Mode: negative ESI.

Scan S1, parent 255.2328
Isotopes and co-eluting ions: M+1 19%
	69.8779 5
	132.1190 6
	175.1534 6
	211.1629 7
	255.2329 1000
Tentative composition C16H31O2-. It comes off at 157 s.

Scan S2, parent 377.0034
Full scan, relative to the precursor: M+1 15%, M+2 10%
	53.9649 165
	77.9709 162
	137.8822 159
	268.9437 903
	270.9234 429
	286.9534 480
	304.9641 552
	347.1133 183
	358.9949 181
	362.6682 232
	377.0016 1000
Reads as inorganic or metal-containing ion. Estimated probability 0.80. It comes off at 156 s.

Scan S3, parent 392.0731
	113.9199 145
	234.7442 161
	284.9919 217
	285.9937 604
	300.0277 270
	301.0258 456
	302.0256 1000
Candidate ion formulas, none certain: C17H18N3O4S2- (81% of fragment height). It comes off at 167 s.

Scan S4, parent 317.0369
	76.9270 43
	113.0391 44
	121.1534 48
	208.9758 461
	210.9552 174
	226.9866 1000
Reads as inorganic or metal-containing ion. Estimated probability 0.80. It comes off at 154 s.

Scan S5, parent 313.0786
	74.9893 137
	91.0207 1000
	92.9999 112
Candidate ion formulas, none certain: C14H18ClN2O2S- (94% of fragment height). It comes off at 169 s.

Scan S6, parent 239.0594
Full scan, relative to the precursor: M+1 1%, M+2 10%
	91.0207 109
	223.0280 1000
Candidate ion formulas, none certain: C11H12ClN2O2- (93% of fragment height). The first would be C11H13ClN2O2 as [M-H]-. It comes off at 157 s.

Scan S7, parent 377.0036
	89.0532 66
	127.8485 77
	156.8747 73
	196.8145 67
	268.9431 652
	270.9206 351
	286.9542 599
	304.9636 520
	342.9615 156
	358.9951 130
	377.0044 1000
Reads as inorganic or metal-containing ion. Estimated probability 0.80. It comes off at 164 s.

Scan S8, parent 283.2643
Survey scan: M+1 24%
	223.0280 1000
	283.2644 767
Tentative composition C18H35O2-. Much of the strong signal is not assigned to this ion. It comes off at 172 s.

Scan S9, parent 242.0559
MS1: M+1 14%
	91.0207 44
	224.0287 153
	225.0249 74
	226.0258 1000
Candidate ion formulas, none certain: C12H8N3O3- (37% of fragment height). It comes off at 154 s.

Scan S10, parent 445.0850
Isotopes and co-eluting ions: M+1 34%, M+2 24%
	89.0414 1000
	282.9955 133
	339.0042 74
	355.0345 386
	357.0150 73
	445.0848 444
Candidate ion formulas, none certain: C22H16F3N2O3S- (92% of fragment height). It comes off at 170 s.

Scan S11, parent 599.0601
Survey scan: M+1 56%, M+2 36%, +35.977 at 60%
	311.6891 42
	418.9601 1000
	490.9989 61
Reads as inorganic or metal-containing ion. Estimated probability 0.65. It comes off at 168 s.

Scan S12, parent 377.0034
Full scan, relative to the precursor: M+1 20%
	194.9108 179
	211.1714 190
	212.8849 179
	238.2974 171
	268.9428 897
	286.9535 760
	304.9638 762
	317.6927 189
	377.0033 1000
Reads as inorganic or metal-containing ion. This scan alone may not settle the call. Estimated probability 0.78. It comes off at 173 s.

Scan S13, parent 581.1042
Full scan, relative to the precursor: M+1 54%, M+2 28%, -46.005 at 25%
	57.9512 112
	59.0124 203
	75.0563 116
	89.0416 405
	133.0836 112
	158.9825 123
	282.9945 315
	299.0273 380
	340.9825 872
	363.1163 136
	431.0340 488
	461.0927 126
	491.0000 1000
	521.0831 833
Losses from the precursor: C2H4O2 to 521.0831. Small ions: 75.0563 C2H7N2O-. It comes off at 172 s.

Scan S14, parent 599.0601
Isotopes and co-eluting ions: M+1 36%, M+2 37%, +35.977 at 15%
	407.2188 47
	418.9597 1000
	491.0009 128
Reads as inorganic or metal-containing ion. Estimated probability 0.65. It comes off at 159 s.

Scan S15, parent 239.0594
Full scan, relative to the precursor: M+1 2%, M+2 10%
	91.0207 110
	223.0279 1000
Candidate ion formulas, none certain: C11H12ClN2O2- (86% of fragment height). It comes off at 165 s.

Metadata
Sample origin: Homo sapiens
Mass spectrometer: Thermo Scientific Q Exactive Orbitrap
Time: run-in start (before transplantation)
Method: lipidomics negative mode
Material: cerebrospinal fluid
Treatment: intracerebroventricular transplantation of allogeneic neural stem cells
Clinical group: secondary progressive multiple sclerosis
This injection: time group: START
Dataset: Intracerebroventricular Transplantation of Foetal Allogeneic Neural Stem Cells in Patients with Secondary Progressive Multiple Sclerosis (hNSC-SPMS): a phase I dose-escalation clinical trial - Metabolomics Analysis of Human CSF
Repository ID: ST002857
